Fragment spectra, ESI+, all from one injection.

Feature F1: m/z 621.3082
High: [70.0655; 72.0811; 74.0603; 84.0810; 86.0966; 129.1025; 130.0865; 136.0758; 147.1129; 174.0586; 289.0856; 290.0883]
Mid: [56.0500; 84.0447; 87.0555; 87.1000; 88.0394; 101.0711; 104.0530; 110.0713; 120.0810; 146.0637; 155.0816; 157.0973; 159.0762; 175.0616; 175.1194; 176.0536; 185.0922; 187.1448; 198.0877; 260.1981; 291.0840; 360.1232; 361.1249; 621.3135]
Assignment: Small ions: 159.0762 C6H11N2O3+, 157.0973 C7H13N2O2+, 155.0816 C7H11N2O2+, 147.1129 C6H15N2O2+, 136.0758 C8H10NO+, 130.0865 C6H12NO2+, 129.1025 C6H13N2O+, 120.0810 C8H10N+, 110.0713 C5H8N3+, 101.0711 C4H9N2O+, 88.0394 C3H6NO2+, 87.0555 C3H7N2O+, 86.0966 C5H12N+, 84.0810 C5H10N+, 84.0447 C4H6NO+, 74.0603 C3H8NO+, 72.0811 C4H10N+, 70.0655 C4H8N+, 56.0500 C3H6N+. Eluted at 160 s.

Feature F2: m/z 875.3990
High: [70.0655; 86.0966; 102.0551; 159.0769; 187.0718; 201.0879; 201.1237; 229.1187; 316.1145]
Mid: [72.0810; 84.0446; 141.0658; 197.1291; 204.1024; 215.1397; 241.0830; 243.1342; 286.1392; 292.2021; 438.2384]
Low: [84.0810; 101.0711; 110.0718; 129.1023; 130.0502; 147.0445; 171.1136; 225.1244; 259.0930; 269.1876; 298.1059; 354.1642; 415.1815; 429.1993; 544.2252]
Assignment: Small ions: 171.1136 C8H15N2O2+, 159.0769 C6H11N2O3+, 141.0658 C6H9N2O2+, 130.0502 C5H8NO3+, 129.1023 C6H13N2O+, 110.0718 C5H8N3+, 102.0551 C4H8NO2+, 101.0711 C4H9N2O+, 86.0966 C5H12N+, 84.0810 C5H10N+, 84.0446 C4H6NO+, 72.0810 C4H10N+, 70.0655 C4H8N+. Eluted at 173 s.

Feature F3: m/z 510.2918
High: [70.0655 [C4H8N+]; 72.0811 [C4H10N+]; 86.0966 [C5H12N+]; 110.0713 [C5H8N3+]; 141.1024 [C7H13N2O+]; 169.0972 [C8H13N2O2+]; 201.1234 [C9H17N2O3+]]
Mid: [84.0446 [C4H6NO+]; 84.0809 [C5H10N+]; 102.0548 [C4H8NO2+]; 120.0809 [C8H10N+]; 129.1024 [C6H13N2O+]; 136.0756 [C8H10NO+]; 229.1171 [C8H15N5O3+•]; 326.1711 [C15H24N3O5+]; 397.2090 [C18H29N4O6+]]
Low: [56.0499 [C3H6N+]; 74.0603 [C3H8NO+]; 87.0999; 88.0395; 101.0710 [C4H9N2O+]; 104.0529; 130.0499 [C5H8NO3+]; 130.0860; 155.0815; 157.1333; 159.0919 [C10H11N2+]; 175.1193; 187.1078 [C8H15N2O3+]; 202.1267; 215.1401 [C10H19N2O3+]; 221.1043; 249.0977; 267.1096 [C11H15N4O4+]; 282.1809 [C14H24N3O3+]; 510.2920 [C24H40N5O7+ precursor]]
Assignment: Tentative composition C24H40N5O7+. This ion alone may not settle the call. Confidence 0.70. Eluted at 178 s.

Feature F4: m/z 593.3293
High: [84.0809 [C5H10N+]; 86.0965 [C5H12N+]; 120.0809 [C8H10N+]; 129.1023 [C6H13N2O+]; 226.1189 [C10H16N3O3+]; 244.1293 [C10H18N3O4+]]
Mid: [70.0655 [C4H8N+]; 209.0922 [C10H13N2O3+]; 233.1650 [C14H21N2O+]; 261.1599 [C15H21N2O2+]; 304.1655 [C16H22N3O3+]; 373.1876 [C19H25N4O4+]; 391.1979 [C19H27N4O5+]; 504.2817 [C25H38N5O6+ loss of C3H7NO2]; 593.3297 [C28H45N6O8+ precursor]]
Low: [72.0811 [C4H10N+]; 88.0394; 130.1059; 139.0868 [C7H11N2O+]; 173.1283 [C8H17N2O2+]; 184.1083 [C8H14N3O2+]; 198.1236 [C9H16N3O2+]; 201.1234; 203.1391 [C9H19N2O3+]; 227.1026 [C10H15N2O4+]; 231.1494 [C14H19N2O+]; 258.1605 [C15H20N3O+]; 275.1391 [C15H19N2O3+]; 286.1549 [C16H20N3O2+]; 294.1817 [C15H24N3O3+]; 350.2080; 355.1769; 356.1596; 363.2037 [C18H27N4O4+]; 417.2500; 476.2875]
Assignment: Tentative composition C28H45N6O8+. This ion alone may not settle the call. Confidence 0.77. Eluted at 180 s.

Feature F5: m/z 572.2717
High: [70.0655 [C4H8N+]; 72.0811 [C4H10N+]; 86.0966 [C5H12N+]; 120.0809 [C8H10N+]; 136.0758 [C8H10NO+]; 193.0972 [C10H13N2O2+]; 207.1130 [C11H15N2O2+]]
Mid: [84.0446 [C4H6NO+]; 84.0809 [C5H10N+]; 87.0555 [C3H7N2O+]; 88.0395 [C3H6NO2+]; 101.0710 [C4H9N2O+]; 102.0551 [C4H8NO2+]; 110.0716 [C5H8N3+]; 129.1022 [C6H13N2O+]; 173.1288 [C8H17N2O2+]; 221.0923 [C11H13N2O3+]; 235.1079 [C12H15N2O3+]; 265.1542 [C14H21N2O3+]; 290.1134 [C14H16N3O4+]; 308.1235 [C14H18N3O5+]]
Low: [56.0500 [C3H6N+]; 60.0449 [C2H6NO+]; 69.0703 [C5H9+]; 74.0605 [C3H8NO+]; 87.0999; 104.0529; 130.0864 [C6H12NO2+]; 132.1019 [C6H14NO2+]; 147.1130 [C6H15N2O2+]; 159.0918 [C10H11N2+]; 185.0560 [C7H9N2O4+]; 187.1444 [C9H19N2O2+]; 189.1024 [C11H13N2O+]; 201.1239 [C9H17N2O3+]; 215.1395 [C10H19N2O3+]]
Assignment: Ion formula C28H38N5O8+; adduct and structure open. A better scan would help confirm this. Confidence 0.97. Eluted at 183 s.

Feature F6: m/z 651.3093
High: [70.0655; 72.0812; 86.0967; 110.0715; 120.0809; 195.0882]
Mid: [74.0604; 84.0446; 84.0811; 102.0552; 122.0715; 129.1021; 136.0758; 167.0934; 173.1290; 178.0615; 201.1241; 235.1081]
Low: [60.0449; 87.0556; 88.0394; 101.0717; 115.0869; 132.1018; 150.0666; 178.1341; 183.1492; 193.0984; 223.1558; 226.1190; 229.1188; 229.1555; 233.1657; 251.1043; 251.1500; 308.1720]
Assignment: Small ions: 173.1290 C8H17N2O2+, 136.0758 C8H10NO+, 129.1021 C6H13N2O+, 122.0715 C6H8N3+, 120.0809 C8H10N+, 110.0715 C5H8N3+, 102.0552 C4H8NO2+, 86.0967 C5H12N+, 84.0811 C5H10N+, 84.0446 C4H6NO+, 74.0604 C3H8NO+, 72.0812 C4H10N+, 70.0655 C4H8N+. Eluted at 187 s.

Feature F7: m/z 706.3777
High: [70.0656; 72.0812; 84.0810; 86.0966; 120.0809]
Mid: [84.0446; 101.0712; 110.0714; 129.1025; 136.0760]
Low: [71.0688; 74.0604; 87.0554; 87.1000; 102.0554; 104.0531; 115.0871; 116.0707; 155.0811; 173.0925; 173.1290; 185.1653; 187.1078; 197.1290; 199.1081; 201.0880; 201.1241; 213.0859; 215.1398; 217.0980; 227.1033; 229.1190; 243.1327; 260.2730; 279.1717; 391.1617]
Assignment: Small ions: 173.1290 C8H17N2O2+, 173.0925 C7H13N2O3+, 136.0760 C8H10NO+, 129.1025 C6H13N2O+, 120.0809 C8H10N+, 110.0714 C5H8N3+, 101.0712 C4H9N2O+, 86.0966 C5H12N+, 84.0810 C5H10N+, 84.0446 C4H6NO+, 72.0812 C4H10N+, 70.0656 C4H8N+. Tentative formulas, best first: C32H56N3O14+ 0.09. Eluted at 189 s.

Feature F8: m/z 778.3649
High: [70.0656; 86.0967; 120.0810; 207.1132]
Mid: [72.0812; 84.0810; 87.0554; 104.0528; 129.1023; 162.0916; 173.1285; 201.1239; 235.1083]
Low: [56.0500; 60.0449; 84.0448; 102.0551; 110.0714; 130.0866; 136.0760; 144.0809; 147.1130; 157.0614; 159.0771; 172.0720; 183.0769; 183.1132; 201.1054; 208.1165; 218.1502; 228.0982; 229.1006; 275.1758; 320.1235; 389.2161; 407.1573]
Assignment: Small ions: 173.1285 C8H17N2O2+, 147.1130 C6H15N2O2+, 144.0809 C10H10N+, 136.0760 C8H10NO+, 130.0866 C6H12NO2+, 129.1023 C6H13N2O+, 120.0810 C8H10N+, 110.0714 C5H8N3+, 102.0551 C4H8NO2+, 87.0554 C3H7N2O+, 86.0967 C5H12N+, 84.0810 C5H10N+, 84.0448 C4H6NO+, 72.0812 C4H10N+, 70.0656 C4H8N+, 60.0449 C2H6NO+, 56.0500 C3H6N+. Eluted at 191 s.

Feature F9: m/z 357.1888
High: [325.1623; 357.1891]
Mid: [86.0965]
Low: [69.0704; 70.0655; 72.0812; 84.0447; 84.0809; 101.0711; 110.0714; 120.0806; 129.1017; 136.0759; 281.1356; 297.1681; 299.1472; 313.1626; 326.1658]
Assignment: Precursor loses CH4O to 325.1623. Small ions: 136.0759 C8H10NO+, 86.0965 C5H12N+, 84.0809 C5H10N+, 84.0447 C4H6NO+, 72.0812 C4H10N+, 70.0655 C4H8N+. Eluted at 201 s.

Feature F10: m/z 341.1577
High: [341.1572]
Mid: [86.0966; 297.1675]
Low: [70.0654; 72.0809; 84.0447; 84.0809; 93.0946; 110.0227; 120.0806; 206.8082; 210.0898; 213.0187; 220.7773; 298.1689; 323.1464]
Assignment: Precursor loses H2O to 323.1464, CO2 to 297.1675. Small ions: 86.0966 C5H12N+, 72.0809 C4H10N+, 70.0654 C4H8N+. Eluted at 202 s.

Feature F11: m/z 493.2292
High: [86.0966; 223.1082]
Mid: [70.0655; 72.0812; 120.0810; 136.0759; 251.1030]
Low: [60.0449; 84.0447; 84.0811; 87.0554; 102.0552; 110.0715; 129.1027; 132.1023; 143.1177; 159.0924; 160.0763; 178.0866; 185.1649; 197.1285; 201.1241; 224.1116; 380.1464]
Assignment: Small ions: 136.0759 C8H10NO+, 129.1027 C6H13N2O+, 120.0810 C8H10N+, 102.0552 C4H8NO2+, 87.0554 C3H7N2O+, 86.0966 C5H12N+, 84.0811 C5H10N+, 84.0447 C4H6NO+, 72.0812 C4H10N+, 70.0655 C4H8N+. Tentative formulas, best first: C23H33N4O8+ 0.20. Eluted at 204 s.

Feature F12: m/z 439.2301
High: [439.2308 [C19H31N6O6+ precursor]]
Mid: [86.0965 [C5H12N+]]
Low: [70.0655 [C4H8N+]; 72.0811 [C4H10N+]; 74.0602 [C3H8NO+]; 84.0446 [C4H6NO+]; 84.0810 [C5H10N+]; 96.0181; 97.0256; 102.0547 [C4H8NO2+]; 110.0715 [C5H8N3+]; 120.0660 [C4H10NO3+]; 120.0808 [C8H10N+]; 130.0651 [C9H8N+]; 136.0766 [C8H10NO+]; 147.0440 [C9H7O2+]; 148.0486; 159.0921 [C10H11N2+]; 169.0471; 185.1650 [C10H21N2O+]; 204.1019 [C12H14NO2+]; 205.1056; 213.1600 [C11H21N2O2+]; 256.1458; 269.1360 [C10H17N6O3+]; 281.1371 [C13H19N3O4+•]; 284.1405 [C16H18N3O2+]; 299.1454; 325.1627 [C13H21N6O4+]; 365.1918; 381.1895 [C16H25N6O5+ loss of C3H6O]; 385.1817; 393.1876 [C17H25N6O5+ loss of C2H6O]; 421.2197 [C19H29N6O5+ loss of H2O]]
Assignment: Tentative composition C19H31N6O6+. Confidence 0.52. Eluted at 217 s.

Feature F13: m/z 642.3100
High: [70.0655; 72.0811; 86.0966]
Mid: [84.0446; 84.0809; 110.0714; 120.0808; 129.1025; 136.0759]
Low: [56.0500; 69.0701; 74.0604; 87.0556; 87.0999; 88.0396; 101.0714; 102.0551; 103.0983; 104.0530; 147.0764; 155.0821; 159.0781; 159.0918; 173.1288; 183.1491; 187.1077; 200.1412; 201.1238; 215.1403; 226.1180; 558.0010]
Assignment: Small ions: 159.0918 C10H11N2+, 136.0759 C8H10NO+, 129.1025 C6H13N2O+, 120.0808 C8H10N+, 110.0714 C5H8N3+, 102.0551 C4H8NO2+, 86.0966 C5H12N+, 84.0809 C5H10N+, 84.0446 C4H6NO+, 72.0811 C4H10N+, 70.0655 C4H8N+, 56.0500 C3H6N+. Eluted at 219 s.

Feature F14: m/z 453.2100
High: [86.0967 [C5H12N+]; 453.2092 [C19H29N6O7+ precursor]]
Mid: [70.0655 [C4H8N+]; 72.0811 [C4H10N+]; 84.0811 [C5H10N+]; 110.0712 [C5H8N3+]; 120.0808 [C8H10N+]]
Low: [56.0500 [C3H6N+]; 70.8774; 84.0446 [C4H6NO+]; 104.1066 [C5H14NO+]; 129.1026 [C6H13N2O+]; 143.1183 [C7H15N2O+]; 184.0737; 353.1578 [C14H21N6O5+]; 435.2021]
Assignment: Tentative composition C19H29N6O7+. This ion alone may not settle the call. Confidence 0.67. Eluted at 220 s.

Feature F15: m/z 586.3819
High: [86.0966 [C5H12N+]]
Mid: [70.0655 [C4H8N+]; 72.0812 [C4H10N+]; 84.0811 [C5H10N+]; 120.0810 [C8H10N+]; 199.1808 [C11H23N2O+]; 201.1234 [C9H17N2O3+]; 229.1190 [C10H17N2O4+]; 342.2035 [C16H28N3O5+]]
Low: [74.0606; 84.0448 [C4H6NO+]; 87.1000; 110.0714 [C5H8N3+]; 129.1025 [C6H13N2O+]; 132.1021; 136.0759 [C8H10NO+]; 143.1183 [C7H15N2O+]; 159.0924; 171.1133 [C8H15N2O2+]; 227.1765 [C12H23N2O2+]; 229.1544 [C11H21N2O3+]; 245.1326; 284.1966 [C14H26N3O3+]]
Assignment: Ion C28H52N5O8+, likely [M+H]+ of C28H51N5O8; structure open. Confidence 0.90. Eluted at 220 s.

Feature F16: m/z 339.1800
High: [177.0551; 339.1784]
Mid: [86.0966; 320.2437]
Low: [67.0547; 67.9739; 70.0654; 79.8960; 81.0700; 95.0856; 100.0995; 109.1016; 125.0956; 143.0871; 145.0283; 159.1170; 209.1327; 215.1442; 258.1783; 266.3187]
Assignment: Precursor loses C6H12O6 to 159.1170. Small ions: 159.1170 C12H15+, 109.1016 C8H13+, 95.0856 C7H11+, 86.0966 C5H12N+, 81.0700 C6H9+, 70.0654 C4H8N+, 67.0547 C5H7+. Eluted at 221 s.

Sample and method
Species: Mus musculus
Mass spectrometer: Q Exactive
Study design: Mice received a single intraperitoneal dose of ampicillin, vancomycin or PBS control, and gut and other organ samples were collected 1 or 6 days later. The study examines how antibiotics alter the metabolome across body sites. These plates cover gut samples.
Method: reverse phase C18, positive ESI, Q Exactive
Extract: methanol-water (1:1)
Material: ileum
Data set: ABX 3D Mouse Plates 1-16
Accession: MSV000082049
